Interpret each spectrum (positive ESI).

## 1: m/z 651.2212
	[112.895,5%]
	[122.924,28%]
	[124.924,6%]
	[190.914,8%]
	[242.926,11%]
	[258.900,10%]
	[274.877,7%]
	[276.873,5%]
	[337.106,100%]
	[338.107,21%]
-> Likely Diethylene glycol dibenzoate, O=C(OCCOCCOC(=O)c1ccccc1)c1ccccc1 (C18H18O5, [2M+Na]+). Another ion of the same compound would help confirm this. Retention 0.2 min.

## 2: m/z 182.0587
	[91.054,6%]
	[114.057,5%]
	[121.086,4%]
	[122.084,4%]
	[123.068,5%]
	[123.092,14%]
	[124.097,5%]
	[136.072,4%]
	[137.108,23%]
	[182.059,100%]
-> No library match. No formula scored well. Low-mass fragments fit 114.057 C5H8NO2+. Retention 0.3 min.

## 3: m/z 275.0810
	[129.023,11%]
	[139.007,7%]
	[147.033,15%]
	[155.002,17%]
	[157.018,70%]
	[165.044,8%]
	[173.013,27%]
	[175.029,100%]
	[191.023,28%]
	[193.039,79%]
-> Reads as metal adduct ion. Retention 0.4 min.

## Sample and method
Species: Homo sapiens
Mass spectrometer: impact
Material: feces
Extract: methanol-water (1:1)
Method: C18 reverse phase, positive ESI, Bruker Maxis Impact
Clinical group: type 1 diabetes
Project: SEED Grants - - Fecal
Tags: GNPS, SEED Grants, Metabolomics, Fecal
Accession: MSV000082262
